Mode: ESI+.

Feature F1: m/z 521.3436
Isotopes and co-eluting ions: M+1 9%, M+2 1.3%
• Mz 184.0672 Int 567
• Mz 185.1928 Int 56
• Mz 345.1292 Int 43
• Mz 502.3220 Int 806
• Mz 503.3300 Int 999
Tentative composition C26H51NO7P+. The selected precursor is its M+1 isotope peak. RT 43.2 min. CE 35.

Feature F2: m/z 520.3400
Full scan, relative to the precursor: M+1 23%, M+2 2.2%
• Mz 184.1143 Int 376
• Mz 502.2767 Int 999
Tentative composition C26H51NO7P+. This scan alone may not settle the call. Some main peaks are unassigned, so the spectrum may be mixed. RT 43.2 min. CE 35.

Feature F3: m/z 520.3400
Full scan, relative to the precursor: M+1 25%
• Mz 184.1101 Int 366 C6H19NO3P+
• Mz 502.3342 Int 999 C26H49NO6P+ (loss of H2O)
Tentative composition C26H51NO7P+. This scan alone may not settle the call. RT 43.3 min. CE 35.

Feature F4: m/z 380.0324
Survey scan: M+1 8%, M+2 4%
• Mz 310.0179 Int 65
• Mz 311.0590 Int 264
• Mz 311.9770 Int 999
Reads as inorganic or metal-containing ion. This scan alone may not settle the call. RT 43.4 min. CE 35.

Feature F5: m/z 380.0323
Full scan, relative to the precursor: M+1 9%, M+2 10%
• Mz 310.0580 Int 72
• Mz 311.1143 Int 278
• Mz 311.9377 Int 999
Reads as inorganic or metal-containing ion. This scan alone may not settle the call. RT 43.5 min. CE 35.

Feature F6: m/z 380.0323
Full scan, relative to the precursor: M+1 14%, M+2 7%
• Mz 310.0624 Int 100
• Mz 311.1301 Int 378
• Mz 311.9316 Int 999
Reads as inorganic or metal-containing ion. This scan alone may not settle the call. RT 43.6 min. CE 35.

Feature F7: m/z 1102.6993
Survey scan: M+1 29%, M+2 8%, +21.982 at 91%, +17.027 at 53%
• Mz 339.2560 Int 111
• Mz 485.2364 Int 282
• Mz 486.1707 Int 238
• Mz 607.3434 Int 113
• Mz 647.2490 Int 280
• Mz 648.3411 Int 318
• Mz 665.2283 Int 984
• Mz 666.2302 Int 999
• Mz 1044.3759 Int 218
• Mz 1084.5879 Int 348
[M+H]+ of C60H92N8O11; a weak lead is Aureobasidin A, CCC(C)C1NC(=O)C2CCCN2C(=O)C(Cc2ccccc2)N(C)C(=O)C(Cc2ccccc2)NC(=O)C(C(C)C)N(C)C(=O)C(C(C)CC)OC(=O)C(C(C)(C)O)N(C)C(=O)C(CC(C)C)NC(=O)C(C(C)C)N(C)C1=O or something close to it. The selected precursor is its M+1 isotope peak. RT 43.7 min. CE 35.

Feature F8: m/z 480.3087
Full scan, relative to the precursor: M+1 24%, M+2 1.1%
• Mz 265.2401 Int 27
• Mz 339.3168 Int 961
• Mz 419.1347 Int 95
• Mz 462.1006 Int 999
Tentative composition C23H47NO7P+. This scan alone may not settle the call. Some main peaks are unassigned, so the spectrum may be mixed. RT 44.0 min. CE 35.

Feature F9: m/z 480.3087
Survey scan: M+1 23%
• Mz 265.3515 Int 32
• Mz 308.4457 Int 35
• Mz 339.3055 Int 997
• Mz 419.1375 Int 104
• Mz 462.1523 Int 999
Tentative composition C23H47NO7P+. Some main peaks are unassigned, so the spectrum may be mixed. RT 44.1 min. CE 35.

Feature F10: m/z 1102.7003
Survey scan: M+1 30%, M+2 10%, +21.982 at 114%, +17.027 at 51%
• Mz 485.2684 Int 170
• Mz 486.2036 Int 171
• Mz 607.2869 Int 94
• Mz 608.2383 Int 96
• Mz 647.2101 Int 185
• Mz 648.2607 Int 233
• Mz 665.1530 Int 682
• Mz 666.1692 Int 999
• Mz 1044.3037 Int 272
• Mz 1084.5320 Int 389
Tentative composition C60H93N8O11+. The selected precursor is its M+1 isotope peak. RT 44.6 min. CE 35.

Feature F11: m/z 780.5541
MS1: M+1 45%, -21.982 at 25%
• Mz 424.3872 Int 228 C28H51NNa+
• Mz 500.4390 Int 999
• Mz 502.5329 Int 468
• Mz 518.3869 Int 681 C31H52NO5+
• Mz 548.2846 Int 395
• Mz 597.2530 Int 442
• Mz 639.3879 Int 464
• Mz 697.4133 Int 526
• Mz 720.4915 Int 557 C39H72NNaO7P+ (loss of C3H8O)
• Mz 721.6284 Int 983
Tentative composition C42H80NNaO8P+. RT 47.1 min. CE 35.

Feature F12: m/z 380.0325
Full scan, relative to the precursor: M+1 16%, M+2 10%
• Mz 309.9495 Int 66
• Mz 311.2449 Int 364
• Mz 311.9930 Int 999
Reads as inorganic or metal-containing ion. This scan alone may not settle the call. RT 47.7 min. CE 35.

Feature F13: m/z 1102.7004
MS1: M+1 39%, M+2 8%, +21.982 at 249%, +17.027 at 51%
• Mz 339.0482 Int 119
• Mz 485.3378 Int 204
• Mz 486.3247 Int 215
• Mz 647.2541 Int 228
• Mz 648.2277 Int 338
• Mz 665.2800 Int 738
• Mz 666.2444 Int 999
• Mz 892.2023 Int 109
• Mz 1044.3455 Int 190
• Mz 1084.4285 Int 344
[M+H]+ of C60H92N8O11; a weak lead is Aureobasidin A, CCC(C)C1NC(=O)C2CCCN2C(=O)C(Cc2ccccc2)N(C)C(=O)C(Cc2ccccc2)NC(=O)C(C(C)C)N(C)C(=O)C(C(C)CC)OC(=O)C(C(C)(C)O)N(C)C(=O)C(CC(C)C)NC(=O)C(C(C)C)N(C)C1=O or something close to it. The selected precursor is its M+1 isotope peak. RT 49.7 min. CE 35.

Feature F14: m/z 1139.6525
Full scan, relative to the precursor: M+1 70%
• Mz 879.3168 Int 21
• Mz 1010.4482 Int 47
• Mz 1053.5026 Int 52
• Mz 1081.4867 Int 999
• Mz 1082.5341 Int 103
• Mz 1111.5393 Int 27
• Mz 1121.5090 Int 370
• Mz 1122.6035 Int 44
Tentative composition C60H92KN8O11+. This ion alone may not settle the call. Some main peaks are unassigned, so the spectrum may be mixed. RT 50.5 min. CE 35.

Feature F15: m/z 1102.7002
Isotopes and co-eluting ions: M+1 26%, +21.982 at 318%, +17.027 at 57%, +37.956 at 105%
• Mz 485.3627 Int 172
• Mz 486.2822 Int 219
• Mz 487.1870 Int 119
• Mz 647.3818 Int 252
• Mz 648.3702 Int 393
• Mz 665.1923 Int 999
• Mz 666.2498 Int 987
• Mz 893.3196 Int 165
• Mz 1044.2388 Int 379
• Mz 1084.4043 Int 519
[M+H]+ of C60H92N8O11; a weak lead is Aureobasidin A, CCC(C)C1NC(=O)C2CCCN2C(=O)C(Cc2ccccc2)N(C)C(=O)C(Cc2ccccc2)NC(=O)C(C(C)C)N(C)C(=O)C(C(C)CC)OC(=O)C(C(C)(C)O)N(C)C(=O)C(CC(C)C)NC(=O)C(C(C)C)N(C)C1=O or something close to it. The selected precursor is its M+1 isotope peak. RT 50.7 min. CE 35.

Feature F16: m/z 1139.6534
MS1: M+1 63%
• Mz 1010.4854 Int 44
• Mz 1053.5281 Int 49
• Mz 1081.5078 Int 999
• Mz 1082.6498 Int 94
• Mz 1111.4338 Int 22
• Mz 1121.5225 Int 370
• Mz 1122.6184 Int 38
Tentative composition C60H92KN8O11+. This ion alone may not settle the call. Some main peaks are unassigned, so the spectrum may be mixed. RT 51.5 min. CE 35.

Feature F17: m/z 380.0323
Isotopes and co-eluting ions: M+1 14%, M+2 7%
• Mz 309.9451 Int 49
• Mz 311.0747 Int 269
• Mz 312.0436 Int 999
Reads as inorganic or metal-containing ion. This scan alone may not settle the call. RT 52.0 min. CE 35.

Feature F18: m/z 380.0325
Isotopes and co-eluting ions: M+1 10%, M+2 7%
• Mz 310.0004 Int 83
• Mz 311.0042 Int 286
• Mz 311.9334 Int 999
Reads as inorganic or metal-containing ion. This scan alone may not settle the call. RT 52.2 min. CE 35.

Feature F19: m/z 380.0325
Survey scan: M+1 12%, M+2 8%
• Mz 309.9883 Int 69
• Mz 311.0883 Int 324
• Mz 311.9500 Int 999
Reads as inorganic or metal-containing ion. RT 52.2 min. CE 35.

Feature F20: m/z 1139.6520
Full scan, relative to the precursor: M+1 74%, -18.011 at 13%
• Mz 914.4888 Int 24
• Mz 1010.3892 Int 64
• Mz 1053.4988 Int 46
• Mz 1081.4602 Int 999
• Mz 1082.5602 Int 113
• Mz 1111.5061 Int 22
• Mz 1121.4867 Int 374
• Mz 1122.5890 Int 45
Tentative composition C60H92KN8O11+. This ion alone may not settle the call. Some main peaks are unassigned, so the spectrum may be mixed. RT 55.0 min. CE 35.

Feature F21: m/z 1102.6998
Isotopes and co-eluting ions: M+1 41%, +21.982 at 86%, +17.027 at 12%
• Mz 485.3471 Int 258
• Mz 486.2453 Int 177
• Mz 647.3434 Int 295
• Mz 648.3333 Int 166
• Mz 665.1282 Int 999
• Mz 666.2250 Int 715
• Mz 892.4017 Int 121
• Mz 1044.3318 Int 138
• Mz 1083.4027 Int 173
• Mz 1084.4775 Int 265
Tentative composition C60H93N8O11+. The selected precursor is its M+1 isotope peak. RT 55.1 min. CE 35.

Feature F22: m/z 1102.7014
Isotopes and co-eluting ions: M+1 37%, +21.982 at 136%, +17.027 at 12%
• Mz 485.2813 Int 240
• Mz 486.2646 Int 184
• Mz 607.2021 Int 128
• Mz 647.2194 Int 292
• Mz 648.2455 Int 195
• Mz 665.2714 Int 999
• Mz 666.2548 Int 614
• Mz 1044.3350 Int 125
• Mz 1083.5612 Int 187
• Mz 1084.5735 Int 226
[M+H]+ of C60H92N8O11; a weak lead is Aureobasidin A, CCC(C)C1NC(=O)C2CCCN2C(=O)C(Cc2ccccc2)N(C)C(=O)C(Cc2ccccc2)NC(=O)C(C(C)C)N(C)C(=O)C(C(C)CC)OC(=O)C(C(C)(C)O)N(C)C(=O)C(CC(C)C)NC(=O)C(C(C)C)N(C)C1=O or something close to it. The selected precursor is its M+1 isotope peak. RT 55.9 min. CE 35.

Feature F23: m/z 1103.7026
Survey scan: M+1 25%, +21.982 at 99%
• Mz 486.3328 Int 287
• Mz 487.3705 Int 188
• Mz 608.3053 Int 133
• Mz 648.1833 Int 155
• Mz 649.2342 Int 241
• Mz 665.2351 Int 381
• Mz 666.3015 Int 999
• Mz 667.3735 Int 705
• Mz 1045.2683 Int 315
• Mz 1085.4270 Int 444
[M+H]+ of C60H92N8O11; a weak lead is Aureobasidin A, CCC(C)C1NC(=O)C2CCCN2C(=O)C(Cc2ccccc2)N(C)C(=O)C(Cc2ccccc2)NC(=O)C(C(C)C)N(C)C(=O)C(C(C)CC)OC(=O)C(C(C)(C)O)N(C)C(=O)C(CC(C)C)NC(=O)C(C(C)C)N(C)C1=O or something close to it. The selected precursor is its M+2 isotope peak. RT 56.0 min. CE 35.

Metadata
Study organism: Spinacia oleracea
Instrument: LTQ-FT (Thermo Fisher Scientific)
Sample: treatment: no film; cultivar: Nihon; organism: Spinacia oleracea
Accession: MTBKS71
